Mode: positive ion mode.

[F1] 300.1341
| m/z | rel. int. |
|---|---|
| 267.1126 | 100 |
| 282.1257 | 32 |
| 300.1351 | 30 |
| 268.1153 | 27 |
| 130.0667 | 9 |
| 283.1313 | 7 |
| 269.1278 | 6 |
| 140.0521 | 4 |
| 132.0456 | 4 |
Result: Ion C16H18N3O3+, likely [M+H]+ of C16H17N3O3; structure open. Eluted at 518 s.

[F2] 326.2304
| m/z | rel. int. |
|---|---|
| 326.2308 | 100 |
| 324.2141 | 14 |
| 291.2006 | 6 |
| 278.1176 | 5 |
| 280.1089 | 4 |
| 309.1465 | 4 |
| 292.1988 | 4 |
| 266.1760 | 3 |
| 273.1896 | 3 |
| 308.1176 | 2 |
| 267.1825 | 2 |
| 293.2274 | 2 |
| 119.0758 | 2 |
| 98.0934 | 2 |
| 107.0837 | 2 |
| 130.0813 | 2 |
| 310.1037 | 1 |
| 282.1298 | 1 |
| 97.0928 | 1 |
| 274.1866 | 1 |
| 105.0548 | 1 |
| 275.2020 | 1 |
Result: Ion formula probably C18H32NO4+. This spectrum alone may not be enough to confirm it. Eluted at 570 s.

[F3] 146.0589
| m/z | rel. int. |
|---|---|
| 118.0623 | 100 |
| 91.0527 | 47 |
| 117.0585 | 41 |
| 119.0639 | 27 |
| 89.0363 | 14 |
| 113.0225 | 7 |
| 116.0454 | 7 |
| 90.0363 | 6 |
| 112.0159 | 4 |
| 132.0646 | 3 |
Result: The ion is C9H8NO+. A better scan would help confirm this. Eluted at 591 s.

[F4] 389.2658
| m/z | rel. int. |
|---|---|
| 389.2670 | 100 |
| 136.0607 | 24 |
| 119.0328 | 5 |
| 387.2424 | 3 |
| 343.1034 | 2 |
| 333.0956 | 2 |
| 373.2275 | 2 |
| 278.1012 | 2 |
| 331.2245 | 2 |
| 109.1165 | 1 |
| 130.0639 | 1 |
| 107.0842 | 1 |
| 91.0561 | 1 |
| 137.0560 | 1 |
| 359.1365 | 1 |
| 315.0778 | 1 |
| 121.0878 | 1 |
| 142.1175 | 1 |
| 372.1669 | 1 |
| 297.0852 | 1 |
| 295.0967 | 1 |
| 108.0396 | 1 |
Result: Candidate ion formulas, none certain: C19H37N2O6+ 0.10. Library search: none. Eluted at 600 s.

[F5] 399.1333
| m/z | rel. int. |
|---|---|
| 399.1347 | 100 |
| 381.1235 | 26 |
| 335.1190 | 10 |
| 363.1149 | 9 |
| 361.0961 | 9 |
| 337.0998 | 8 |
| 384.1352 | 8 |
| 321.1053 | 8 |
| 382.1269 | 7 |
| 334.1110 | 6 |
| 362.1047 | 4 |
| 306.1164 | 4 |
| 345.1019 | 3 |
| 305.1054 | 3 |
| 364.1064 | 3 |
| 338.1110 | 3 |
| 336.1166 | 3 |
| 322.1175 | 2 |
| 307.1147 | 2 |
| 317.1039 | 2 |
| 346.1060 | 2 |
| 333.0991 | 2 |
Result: Precursor loses H2O to 381.1235, 3 H2O to 345.1019. No formula scored well. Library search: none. Eluted at 614 s.

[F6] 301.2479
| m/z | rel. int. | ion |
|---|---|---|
| 266.2118 | 100 | C16H28NO2+ |
| 283.2380 | 55 | C16H31N2O2+ |
| 105.0681 | 45 | C8H9+ |
| 91.0517 | 42 |  |
| 267.2072 | 28 | C15H27N2O2+ |
| 249.1884 | 22 |  |
| 107.0824 | 20 | C3H11N2O2+ |
| 119.0864 | 15 | C9H11+ |
| 121.0986 | 13 |  |
| 97.0661 | 11 | C6H9O+ |
| 95.0817 | 11 |  |
| 93.0694 | 10 | C7H9+ |
| 133.0990 | 10 | C10H13+ |
| 111.0773 | 10 |  |
| 109.0996 | 9 | C8H13+ |
| 250.1875 | 7 |  |
| 137.1023 | 7 |  |
| 284.2377 | 7 |  |
| 103.0504 | 6 | C3H7N2O2+ |
| 130.0746 | 5 |  |
| 131.0878 | 5 |  |
| 106.0670 | 5 |  |
Result: Ion formula probably C16H33N2O3+. Confidence 0.60. Eluted at 626 s.

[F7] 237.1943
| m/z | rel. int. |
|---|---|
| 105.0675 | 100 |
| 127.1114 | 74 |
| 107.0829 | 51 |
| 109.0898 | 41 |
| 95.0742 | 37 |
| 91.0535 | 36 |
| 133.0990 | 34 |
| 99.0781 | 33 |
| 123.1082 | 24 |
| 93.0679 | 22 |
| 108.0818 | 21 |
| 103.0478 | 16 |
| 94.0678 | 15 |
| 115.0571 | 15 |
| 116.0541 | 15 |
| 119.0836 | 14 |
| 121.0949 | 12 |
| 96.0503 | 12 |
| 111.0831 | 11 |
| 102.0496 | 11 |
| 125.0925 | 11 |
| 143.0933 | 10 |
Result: Low-mass fragments fit 108.0818 C7H10N+. No formula scored well. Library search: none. Eluted at 632 s.

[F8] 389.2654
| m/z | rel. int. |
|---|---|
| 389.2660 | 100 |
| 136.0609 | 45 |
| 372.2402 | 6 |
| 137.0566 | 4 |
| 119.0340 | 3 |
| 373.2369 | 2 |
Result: Candidate ion formulas, none certain: C19H37N2O6+ 0.79. If right, neutral C19H36N2O6, [M+H]+. Under C19H37N2O6+: fragment formulas: 372.2402 C19H34NO6+, 137.0566 C3H9N2O4+, 136.0609 C4H10NO4+, 119.0340 C4H7O4+. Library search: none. Eluted at 644 s.

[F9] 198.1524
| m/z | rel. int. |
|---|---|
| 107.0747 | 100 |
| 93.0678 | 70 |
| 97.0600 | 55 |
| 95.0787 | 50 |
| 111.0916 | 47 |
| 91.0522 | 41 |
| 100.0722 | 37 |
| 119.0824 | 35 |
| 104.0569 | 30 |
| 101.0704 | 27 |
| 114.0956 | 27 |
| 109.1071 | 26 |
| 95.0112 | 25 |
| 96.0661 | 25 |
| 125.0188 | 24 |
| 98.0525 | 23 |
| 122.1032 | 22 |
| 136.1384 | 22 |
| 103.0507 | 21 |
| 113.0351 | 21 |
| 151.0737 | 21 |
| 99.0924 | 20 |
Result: No formula scored well. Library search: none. Eluted at 644 s.

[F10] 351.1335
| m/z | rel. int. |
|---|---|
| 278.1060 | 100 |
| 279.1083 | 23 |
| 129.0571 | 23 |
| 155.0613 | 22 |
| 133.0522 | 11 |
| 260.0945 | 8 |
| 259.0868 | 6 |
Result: Candidate ion formulas, none certain: C20H19N2O4+ 0.47. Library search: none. Eluted at 653 s.

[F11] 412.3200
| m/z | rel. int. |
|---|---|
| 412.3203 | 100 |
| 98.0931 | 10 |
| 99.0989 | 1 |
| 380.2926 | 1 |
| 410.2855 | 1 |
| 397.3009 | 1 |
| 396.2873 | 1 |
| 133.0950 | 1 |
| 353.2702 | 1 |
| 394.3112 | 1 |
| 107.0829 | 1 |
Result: The ion is C27H42NO2+. Eluted at 669 s.

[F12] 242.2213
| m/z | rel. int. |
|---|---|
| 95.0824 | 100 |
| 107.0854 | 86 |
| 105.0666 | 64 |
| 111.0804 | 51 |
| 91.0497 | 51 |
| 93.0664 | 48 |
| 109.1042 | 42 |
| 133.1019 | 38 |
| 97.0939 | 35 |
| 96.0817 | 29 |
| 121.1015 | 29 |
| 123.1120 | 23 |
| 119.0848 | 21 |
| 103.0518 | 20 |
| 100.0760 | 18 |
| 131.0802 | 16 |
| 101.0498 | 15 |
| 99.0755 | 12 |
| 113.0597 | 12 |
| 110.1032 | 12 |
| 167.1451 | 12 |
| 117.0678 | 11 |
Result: Low-mass fragments fit 96.0817 C6H10N+. No formula scored well. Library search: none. Eluted at 678 s.

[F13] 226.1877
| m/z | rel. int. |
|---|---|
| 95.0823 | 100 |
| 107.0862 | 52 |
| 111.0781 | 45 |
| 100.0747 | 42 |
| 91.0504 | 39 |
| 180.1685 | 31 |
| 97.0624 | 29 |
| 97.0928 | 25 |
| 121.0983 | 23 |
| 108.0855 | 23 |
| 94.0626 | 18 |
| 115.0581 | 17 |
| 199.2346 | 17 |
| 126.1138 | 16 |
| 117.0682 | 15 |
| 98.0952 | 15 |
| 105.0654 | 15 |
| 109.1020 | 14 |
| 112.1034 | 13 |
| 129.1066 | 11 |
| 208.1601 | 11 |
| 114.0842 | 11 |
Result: Low-mass fragments fit 98.0952 C6H12N+. No formula scored well. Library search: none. Eluted at 682 s.

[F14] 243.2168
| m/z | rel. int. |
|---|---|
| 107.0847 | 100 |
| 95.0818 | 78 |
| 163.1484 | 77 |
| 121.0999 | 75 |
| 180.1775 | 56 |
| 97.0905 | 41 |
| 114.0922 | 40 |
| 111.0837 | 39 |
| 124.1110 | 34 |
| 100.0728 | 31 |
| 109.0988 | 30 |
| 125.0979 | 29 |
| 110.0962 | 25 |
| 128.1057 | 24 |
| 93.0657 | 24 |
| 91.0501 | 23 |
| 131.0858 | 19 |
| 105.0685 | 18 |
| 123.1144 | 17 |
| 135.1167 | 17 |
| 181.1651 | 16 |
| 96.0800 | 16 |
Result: No formula scored well. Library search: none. Eluted at 682 s.

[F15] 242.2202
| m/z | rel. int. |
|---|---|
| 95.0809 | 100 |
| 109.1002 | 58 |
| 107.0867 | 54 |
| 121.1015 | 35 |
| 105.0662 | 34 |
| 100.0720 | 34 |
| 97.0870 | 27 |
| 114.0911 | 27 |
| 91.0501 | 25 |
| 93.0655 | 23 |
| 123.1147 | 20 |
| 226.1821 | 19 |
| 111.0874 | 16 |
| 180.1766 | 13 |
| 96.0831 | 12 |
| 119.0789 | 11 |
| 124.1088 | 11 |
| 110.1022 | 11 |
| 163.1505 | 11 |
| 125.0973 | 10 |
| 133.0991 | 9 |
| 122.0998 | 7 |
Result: No formula scored well. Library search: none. Eluted at 688 s.

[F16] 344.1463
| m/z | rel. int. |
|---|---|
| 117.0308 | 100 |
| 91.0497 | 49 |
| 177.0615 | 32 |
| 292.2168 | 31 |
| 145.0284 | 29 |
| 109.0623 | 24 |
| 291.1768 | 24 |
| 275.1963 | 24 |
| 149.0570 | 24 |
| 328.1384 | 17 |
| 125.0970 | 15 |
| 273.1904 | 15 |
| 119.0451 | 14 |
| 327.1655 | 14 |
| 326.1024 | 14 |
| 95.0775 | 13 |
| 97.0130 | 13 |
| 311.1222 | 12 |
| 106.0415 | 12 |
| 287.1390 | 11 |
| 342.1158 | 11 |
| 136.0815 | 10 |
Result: The ion is C19H22NO5+. A better scan would help confirm this. Some main peaks are unassigned, so the spectrum may be mixed. Eluted at 692 s.

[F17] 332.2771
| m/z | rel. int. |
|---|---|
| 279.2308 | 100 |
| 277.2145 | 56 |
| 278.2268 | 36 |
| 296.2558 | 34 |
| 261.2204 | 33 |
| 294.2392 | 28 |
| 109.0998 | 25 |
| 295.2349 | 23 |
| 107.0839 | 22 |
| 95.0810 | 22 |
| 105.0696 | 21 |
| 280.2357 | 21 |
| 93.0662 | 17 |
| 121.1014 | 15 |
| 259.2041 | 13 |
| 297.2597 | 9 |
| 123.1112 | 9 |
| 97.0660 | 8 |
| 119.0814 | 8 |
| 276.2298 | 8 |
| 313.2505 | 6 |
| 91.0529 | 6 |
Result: Precursor loses 2 H2O to 296.2558. Low-mass fragments fit 121.1014 C9H13+, 97.0660 C6H9O+. No formula scored well. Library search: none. Eluted at 703 s.

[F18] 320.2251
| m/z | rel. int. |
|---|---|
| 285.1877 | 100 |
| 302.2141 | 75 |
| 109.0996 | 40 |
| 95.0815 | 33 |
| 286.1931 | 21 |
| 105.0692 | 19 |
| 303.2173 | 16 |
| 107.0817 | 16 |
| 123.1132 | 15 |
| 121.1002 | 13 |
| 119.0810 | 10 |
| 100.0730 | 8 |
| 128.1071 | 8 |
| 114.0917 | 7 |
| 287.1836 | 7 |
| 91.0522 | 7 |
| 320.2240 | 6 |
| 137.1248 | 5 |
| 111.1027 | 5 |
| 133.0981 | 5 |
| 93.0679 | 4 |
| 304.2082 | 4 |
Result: Precursor loses H2O to 302.2141, H2O + NH3 to 285.1877. No formula scored well. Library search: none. Eluted at 724 s.

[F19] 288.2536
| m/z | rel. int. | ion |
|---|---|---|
| 109.1001 | 100 | C8H13+ |
| 95.0813 | 97 |  |
| 123.1135 | 44 |  |
| 105.0683 | 42 | C8H9+ |
| 121.0987 | 39 | C9H13+ |
| 114.0923 | 35 | C6H12NO+ |
| 107.0840 | 33 | C8H11+ |
| 100.0743 | 29 | C5H10NO+ |
| 137.1293 | 27 |  |
| 135.1195 | 23 |  |
| 119.0852 | 23 | C9H11+ |
| 125.0949 | 22 | C8H13O+ |
| 97.0891 | 21 |  |
| 128.1069 | 19 | C7H14NO+ |
| 133.0995 | 17 | C10H13+ |
| 111.1026 | 17 |  |
| 93.0662 | 15 |  |
| 91.0502 | 14 |  |
| 252.2319 | 13 | C16H30NO+ |
| 139.1114 | 13 | C9H15O+ |
| 151.1333 | 12 |  |
| 110.1015 | 10 |  |
Result: Ion C16H34NO3+, likely [M+H]+ of C16H33NO3; structure open. Confidence 0.77. Eluted at 733 s.

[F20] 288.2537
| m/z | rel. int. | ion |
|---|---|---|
| 95.0817 | 100 |  |
| 109.1018 | 70 | C8H13+ |
| 105.0684 | 45 | C8H9+ |
| 107.0831 | 40 | C8H11+ |
| 123.1160 | 28 | C9H15+ |
| 100.0745 | 27 | C5H10NO+ |
| 137.1302 | 27 | C10H17+ |
| 114.0918 | 25 | C6H12NO+ |
| 119.0855 | 23 | C9H11+ |
| 91.0496 | 23 |  |
| 121.0989 | 22 | C9H13+ |
| 135.1132 | 19 |  |
| 128.1059 | 19 | C7H14NO+ |
| 111.1046 | 16 |  |
| 97.0858 | 16 |  |
| 252.2315 | 13 | C16H30NO+ |
| 139.1125 | 12 | C9H15O+ |
| 133.1031 | 12 |  |
| 93.0645 | 11 |  |
| 96.0820 | 9 | C6H10N+ |
| 142.1212 | 9 | C8H16NO+ |
| 124.1119 | 8 | C8H14N+ |
Result: Ion C16H34NO3+, likely [M+H]+ of C16H33NO3; structure open. Confidence 0.77. Eluted at 736 s.

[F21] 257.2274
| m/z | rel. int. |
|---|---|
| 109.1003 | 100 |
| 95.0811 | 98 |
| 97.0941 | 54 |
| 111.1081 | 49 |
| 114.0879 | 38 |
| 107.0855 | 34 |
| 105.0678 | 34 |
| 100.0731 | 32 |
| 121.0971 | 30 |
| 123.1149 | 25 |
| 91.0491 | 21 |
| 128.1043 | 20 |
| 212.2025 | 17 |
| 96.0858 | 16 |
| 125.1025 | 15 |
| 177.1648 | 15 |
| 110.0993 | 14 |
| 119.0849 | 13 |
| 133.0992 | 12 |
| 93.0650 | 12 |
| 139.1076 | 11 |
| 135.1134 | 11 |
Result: Ion formula probably C19H29+. Some main peaks are unassigned, so the spectrum may be mixed. Eluted at 744 s.

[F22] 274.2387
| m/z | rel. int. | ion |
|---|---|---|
| 109.1006 | 100 | C8H13+ |
| 95.0813 | 90 |  |
| 105.0686 | 55 | C8H9+ |
| 97.0961 | 50 |  |
| 111.1118 | 44 |  |
| 123.1145 | 43 | C9H15+ |
| 107.0851 | 38 | C8H11+ |
| 121.1003 | 31 | C9H13+ |
| 91.0498 | 31 |  |
| 133.1012 | 30 | C10H13+ |
| 119.0840 | 26 | C9H11+ |
| 147.1160 | 20 | C11H15+ |
| 137.1204 | 16 |  |
| 93.0653 | 16 |  |
| 125.1026 | 14 |  |
| 139.1095 | 13 | C9H15O+ |
| 114.0907 | 11 |  |
| 135.1161 | 10 | C10H15+ |
| 110.1014 | 10 |  |
| 99.0746 | 9 |  |
| 151.1103 | 9 |  |
| 100.0728 | 7 |  |
Result: Ion C15H32NO3+, likely [M+NH4]+ of C15H28O3; structure open. Confidence 0.82. Eluted at 747 s.

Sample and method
Organism: Bacteria (unidentified marine isolate)
MS platform: micrOTOF-Q II
Preparation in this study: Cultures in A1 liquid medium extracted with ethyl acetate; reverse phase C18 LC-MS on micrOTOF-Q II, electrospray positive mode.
Sample metadata: medium: A1 liquid medium; method: C18 reverse phase, ESI positive, micrOTOF-Q II; insecticidal activity class: C; extract: ethyl acetate; material: bacterial culture extract
Data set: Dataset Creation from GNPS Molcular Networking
Tags: Marine, Bacteria
Accession: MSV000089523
